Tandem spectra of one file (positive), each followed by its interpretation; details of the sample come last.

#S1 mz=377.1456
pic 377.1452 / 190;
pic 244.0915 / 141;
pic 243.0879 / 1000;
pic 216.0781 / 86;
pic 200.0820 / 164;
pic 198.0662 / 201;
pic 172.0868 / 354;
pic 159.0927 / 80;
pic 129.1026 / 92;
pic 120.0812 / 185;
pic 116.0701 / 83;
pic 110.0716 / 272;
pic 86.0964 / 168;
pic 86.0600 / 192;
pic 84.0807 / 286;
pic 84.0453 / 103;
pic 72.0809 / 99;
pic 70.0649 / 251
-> Fragment formulas: 243.0879 C12H11N4O2+, 198.0662 C11H8N3O+, 172.0868 C10H10N3+, 110.0716 C5H8N3+, 84.0807 C5H10N+, 70.0649 C4H8N+. [M+H]+ of C17H20N4O6, probably Riboflavin, Cc1cc2nc3c(=O)[nH]c(=O)nc-3n(CC(O)C(O)C(O)CO)c2cc1C. Observed at 205 s.
Ranked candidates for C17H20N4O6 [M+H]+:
Riboflavin, Cc1cc2nc3c(=O)[nH]c(=O)nc-3n(CC(O)C(O)C(O)CO)c2cc1C (0.78)
Cc1cc2nc(-c3nnco3)c(=O)n(CC(O)C(O)C(O)CO)c2cc1C (0.07)
Cc1cc2nc3[nH]c(=O)n(CC(O)C(O)C(O)CO)c(=O)c3nc2cc1C (0.05)
not listed (0.10)

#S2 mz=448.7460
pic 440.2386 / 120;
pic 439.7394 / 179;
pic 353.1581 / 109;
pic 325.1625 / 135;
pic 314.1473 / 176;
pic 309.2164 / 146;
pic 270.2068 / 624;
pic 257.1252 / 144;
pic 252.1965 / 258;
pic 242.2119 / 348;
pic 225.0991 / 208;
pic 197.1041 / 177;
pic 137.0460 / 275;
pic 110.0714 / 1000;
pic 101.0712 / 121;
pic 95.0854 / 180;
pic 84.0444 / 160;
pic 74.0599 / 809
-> By mass alone: 137.0460 C5H5N4O+, 110.0714 C5H8N3+, 95.0854 C7H11+, 84.0444 C4H6NO+, 74.0599 C3H8NO+. Observed at 459 s.

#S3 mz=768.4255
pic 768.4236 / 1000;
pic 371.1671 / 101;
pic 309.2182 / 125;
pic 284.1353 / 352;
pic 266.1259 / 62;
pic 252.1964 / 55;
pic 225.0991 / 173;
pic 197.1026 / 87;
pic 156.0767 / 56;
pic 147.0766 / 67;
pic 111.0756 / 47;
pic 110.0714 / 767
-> By mass alone: 156.0767 C6H10N3O2+, 147.0766 C5H11N2O3+, 110.0714 C5H8N3+. Observed at 467 s.

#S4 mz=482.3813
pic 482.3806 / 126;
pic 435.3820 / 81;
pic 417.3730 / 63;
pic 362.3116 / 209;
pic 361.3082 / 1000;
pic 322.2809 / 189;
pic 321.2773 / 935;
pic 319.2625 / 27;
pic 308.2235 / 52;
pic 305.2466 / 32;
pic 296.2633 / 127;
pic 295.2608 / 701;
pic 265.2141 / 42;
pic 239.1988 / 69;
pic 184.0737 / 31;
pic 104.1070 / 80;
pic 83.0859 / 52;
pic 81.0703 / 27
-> By mass alone: 104.1070 C5H14NO+, 83.0859 C6H11+. Observed at 723 s.

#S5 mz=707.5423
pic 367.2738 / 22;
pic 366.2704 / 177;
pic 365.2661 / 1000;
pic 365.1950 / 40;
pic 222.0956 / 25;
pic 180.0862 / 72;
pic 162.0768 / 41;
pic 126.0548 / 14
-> Ion formula probably C40H76NaO8+. Observed at 861 s.

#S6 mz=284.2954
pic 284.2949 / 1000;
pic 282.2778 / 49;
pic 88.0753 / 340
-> Ion formula C18H38NO+; adduct and structure open. Observed at 922 s.

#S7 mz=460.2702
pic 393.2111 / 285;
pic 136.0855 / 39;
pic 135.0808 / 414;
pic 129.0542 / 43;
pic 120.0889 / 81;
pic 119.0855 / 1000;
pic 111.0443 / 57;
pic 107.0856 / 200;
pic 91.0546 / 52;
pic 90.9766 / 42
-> Tentative formulas, best first: C26H38NO6+ (score 0.80, explains 69%). If C26H38NO6+: peaks explained: 135.0808 C9H11O+, 119.0855 C9H11+. Observed at 1245 s.

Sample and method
Organism: Burkholderia cenocepacia
MS platform: impact II
Sample metadata: strain: K56-2; method: positive mode, impact II; genotype: wild type; medium: synthetic CF sputum medium (SCFM2)
Project: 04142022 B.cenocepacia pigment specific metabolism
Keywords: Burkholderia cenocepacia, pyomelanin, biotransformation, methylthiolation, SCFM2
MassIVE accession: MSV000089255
